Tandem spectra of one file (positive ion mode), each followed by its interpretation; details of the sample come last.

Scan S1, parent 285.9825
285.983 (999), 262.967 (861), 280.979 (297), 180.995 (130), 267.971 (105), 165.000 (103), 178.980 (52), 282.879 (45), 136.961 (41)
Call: Reads as inorganic or metal-containing ion. Retention 0.7 min.

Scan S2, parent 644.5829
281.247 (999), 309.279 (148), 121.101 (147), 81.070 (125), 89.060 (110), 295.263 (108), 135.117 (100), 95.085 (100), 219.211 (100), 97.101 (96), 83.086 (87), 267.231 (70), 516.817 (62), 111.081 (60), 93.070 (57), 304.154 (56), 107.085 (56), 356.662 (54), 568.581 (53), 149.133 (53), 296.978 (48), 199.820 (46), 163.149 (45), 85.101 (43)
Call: Tentative formulas, best first: C38H78NO6+ (score 0.87, explains 93%). The first would be C38H74O6 as [M+NH4]+. If C38H78NO6+: main product ions: 309.279 C20H37O2+, 295.263 C19H35O2+, 281.247 C18H33O2+, 267.231 C17H31O2+, 219.211 C16H27+, 149.133 C11H17+, 135.117 C10H15+, 121.101 C9H13+, 111.081 C7H11O+, 107.085 C8H11+, 97.101 C7H13+, 95.085 C7H11+, 93.070 C7H9+, 85.101 C6H13+, 83.086 C6H11+, 81.070 C6H9+. Retention 9.5 min.

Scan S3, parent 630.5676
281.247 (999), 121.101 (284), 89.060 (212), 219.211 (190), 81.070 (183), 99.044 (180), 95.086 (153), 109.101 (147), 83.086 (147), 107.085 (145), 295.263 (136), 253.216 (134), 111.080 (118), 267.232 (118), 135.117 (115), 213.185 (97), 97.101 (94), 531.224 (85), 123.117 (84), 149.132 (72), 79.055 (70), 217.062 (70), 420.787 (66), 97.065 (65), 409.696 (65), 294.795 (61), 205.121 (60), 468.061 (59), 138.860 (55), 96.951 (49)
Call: Tentative formulas, best first: C37H76NO6+ (score 0.84, explains 96%). The first would be C37H72O6 as [M+NH4]+. If C37H76NO6+: peaks explained: 295.263 C19H35O2+, 281.247 C18H33O2+, 267.232 C17H31O2+, 253.216 C16H29O2+, 219.211 C16H27+, 213.185 C13H25O2+, 205.121 C13H17O2+, 149.132 C11H17+, 135.117 C10H15+, 123.117 C9H15+, 121.101 C9H13+, 111.080 C7H11O+, 109.101 C8H13+, 107.085 C8H11+, 99.044 C5H7O2+, 97.101 C7H13+, 97.065 C6H9O+, 95.086 C7H11+, 83.086 C6H11+, 81.070 C6H9+, 79.055 C6H7+. Retention 9.0 min.

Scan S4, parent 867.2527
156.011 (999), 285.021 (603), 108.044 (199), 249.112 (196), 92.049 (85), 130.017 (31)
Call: Low-mass fragments fit 108.044 C6H6NO+, 92.049 C6H6N+. Retention 2.7 min.

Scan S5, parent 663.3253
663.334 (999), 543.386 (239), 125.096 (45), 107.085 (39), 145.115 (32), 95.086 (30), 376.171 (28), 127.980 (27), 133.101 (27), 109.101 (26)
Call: Low-mass fragments fit 133.101 C10H13+, 125.096 C8H13O+, 109.101 C8H13+, 107.085 C8H11+, 95.086 C7H11+. Retention 6.2 min.

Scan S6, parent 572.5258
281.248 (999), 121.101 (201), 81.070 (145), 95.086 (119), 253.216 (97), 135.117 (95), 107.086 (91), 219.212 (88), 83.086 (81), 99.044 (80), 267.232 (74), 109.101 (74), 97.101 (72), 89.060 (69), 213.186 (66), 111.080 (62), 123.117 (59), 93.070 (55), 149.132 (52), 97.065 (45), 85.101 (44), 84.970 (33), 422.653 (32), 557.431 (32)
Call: Tentative formulas, best first: C34H70NO5+ (score 0.80, explains 96%). The first would be C34H66O5 as [M+NH4]+. If C34H70NO5+: assigned ions: 281.248 C18H33O2+, 267.232 C17H31O2+, 253.216 C16H29O2+, 219.212 C16H27+, 213.186 C13H25O2+, 149.132 C11H17+, 135.117 C10H15+, 123.117 C9H15+, 121.101 C9H13+, 111.080 C7H11O+, 109.101 C8H13+, 107.086 C8H11+, 99.044 C5H7O2+, 97.101 C7H13+, 97.065 C6H9O+, 95.086 C7H11+, 93.070 C7H9+, 85.101 C6H13+, 83.086 C6H11+, 81.070 C6H9+. Retention 8.7 min.

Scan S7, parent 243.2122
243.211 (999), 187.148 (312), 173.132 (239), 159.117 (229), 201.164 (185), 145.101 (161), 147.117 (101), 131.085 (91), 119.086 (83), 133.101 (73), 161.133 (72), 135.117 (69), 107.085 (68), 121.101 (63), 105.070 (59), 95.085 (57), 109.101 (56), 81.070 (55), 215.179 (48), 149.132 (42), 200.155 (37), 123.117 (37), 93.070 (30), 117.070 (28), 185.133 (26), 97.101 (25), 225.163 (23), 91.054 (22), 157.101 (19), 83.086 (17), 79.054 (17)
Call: Low-mass fragments fit 173.132 C13H17+, 161.133 C12H17+, 159.117 C12H15+, 157.101 C12H13+, 149.132 C11H17+, 147.117 C11H15+, 145.101 C11H13+, 135.117 C10H15+, 133.101 C10H13+, 131.085 C10H11+, 123.117 C9H15+, 121.101 C9H13+, 119.086 C9H11+, 117.070 C9H9+, 109.101 C8H13+, 107.085 C8H11+, 105.070 C8H9+, 97.101 C7H13+, 95.085 C7H11+, 93.070 C7H9+, 91.054 C7H7+, 83.086 C6H11+, 81.070 C6H9+, 79.054 C6H7+. Retention 5.5 min.

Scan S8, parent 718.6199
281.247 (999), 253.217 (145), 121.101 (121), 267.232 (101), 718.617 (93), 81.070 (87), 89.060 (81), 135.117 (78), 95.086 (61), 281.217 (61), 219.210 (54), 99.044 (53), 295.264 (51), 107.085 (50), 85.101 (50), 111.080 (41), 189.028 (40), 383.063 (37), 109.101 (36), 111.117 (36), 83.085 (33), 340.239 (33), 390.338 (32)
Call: Tentative formulas, best first: C41H84NO8+ (score 0.89, explains 92%). If C41H84NO8+: fragments: 295.264 C19H35O2+, 281.247 C18H33O2+, 267.232 C17H31O2+, 253.217 C16H29O2+, 219.210 C16H27+, 135.117 C10H15+, 121.101 C9H13+, 111.080 C7H11O+, 107.085 C8H11+, 99.044 C5H7O2+, 95.086 C7H11+, 85.101 C6H13+, 81.070 C6H9+. Retention 8.8 min.

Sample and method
Study organism: Homo sapiens
Instrument: Q Exactive
Study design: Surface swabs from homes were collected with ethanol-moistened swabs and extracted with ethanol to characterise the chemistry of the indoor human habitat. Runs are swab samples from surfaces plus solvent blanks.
Extract: ethanol
Setting: house
Material: surface swab
Data set: Homechem LCMS data
Accession: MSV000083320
